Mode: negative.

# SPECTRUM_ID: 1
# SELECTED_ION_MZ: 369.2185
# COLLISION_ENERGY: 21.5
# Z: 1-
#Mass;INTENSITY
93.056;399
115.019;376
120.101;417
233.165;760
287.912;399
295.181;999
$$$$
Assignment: Ion formula probably C22H29N2O3-. A better scan would help confirm this. Observed at 39.3 min.
Peak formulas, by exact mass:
  295.181 C19H23N2O- (C3H6O2 lost)
  93.056 C3H9O3-

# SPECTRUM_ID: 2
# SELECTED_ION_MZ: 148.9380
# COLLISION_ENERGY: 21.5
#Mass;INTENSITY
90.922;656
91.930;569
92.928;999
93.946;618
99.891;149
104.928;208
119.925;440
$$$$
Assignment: Reads as inorganic or metal-containing ion. The spectrum may be mixed. Observed at 39.3 min.

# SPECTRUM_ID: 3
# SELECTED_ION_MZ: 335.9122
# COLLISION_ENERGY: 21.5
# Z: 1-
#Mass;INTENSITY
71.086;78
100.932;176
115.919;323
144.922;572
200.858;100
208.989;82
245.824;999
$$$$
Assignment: Reads as inorganic or metal-containing ion. Observed at 39.3 min.

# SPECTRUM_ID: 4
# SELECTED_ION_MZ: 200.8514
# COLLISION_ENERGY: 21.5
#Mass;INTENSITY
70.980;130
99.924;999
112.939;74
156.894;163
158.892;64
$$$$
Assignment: Reads as inorganic or metal-containing ion. A better scan would help confirm this. The spectrum may be mixed. Observed at 39.3 min.

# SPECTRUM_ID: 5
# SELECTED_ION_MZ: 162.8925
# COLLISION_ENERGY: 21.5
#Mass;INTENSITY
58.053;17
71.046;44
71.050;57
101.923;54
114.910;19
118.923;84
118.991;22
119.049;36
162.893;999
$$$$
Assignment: Reads as inorganic or metal-containing ion. A better scan would help confirm this. Observed at 39.3 min.

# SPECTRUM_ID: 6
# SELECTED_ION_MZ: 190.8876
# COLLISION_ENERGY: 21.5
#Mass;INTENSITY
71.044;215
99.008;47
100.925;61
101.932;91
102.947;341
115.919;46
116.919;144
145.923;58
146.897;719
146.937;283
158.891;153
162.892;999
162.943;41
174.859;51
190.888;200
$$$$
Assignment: Reads as inorganic or metal-containing ion. The spectrum may be mixed. Observed at 39.3 min.

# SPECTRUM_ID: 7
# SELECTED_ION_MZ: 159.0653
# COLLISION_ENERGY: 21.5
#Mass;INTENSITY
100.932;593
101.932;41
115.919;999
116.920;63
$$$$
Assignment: Reads as inorganic or metal-containing ion. The spectrum may be mixed. Observed at 39.3 min.

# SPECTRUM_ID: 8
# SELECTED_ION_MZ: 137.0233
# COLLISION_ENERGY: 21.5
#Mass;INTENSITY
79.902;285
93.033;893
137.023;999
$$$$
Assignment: Reads as inorganic or metal-containing ion. A better scan would help confirm this. The spectrum may be mixed. Observed at 39.3 min.

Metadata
Sample origin: Solanum lycopersicum
MS platform: Thermo Q Exactive Plus Orbitrap
Study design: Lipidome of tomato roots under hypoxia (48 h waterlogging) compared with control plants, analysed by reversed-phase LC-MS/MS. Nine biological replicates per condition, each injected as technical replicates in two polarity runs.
Sample metadata: strain: Moneymaker; extract: isopropanol/chloroform/methanol lipid extraction; material: roots; method: C30 reversed phase, negative mode; treatment: control (no waterlogging)
Project: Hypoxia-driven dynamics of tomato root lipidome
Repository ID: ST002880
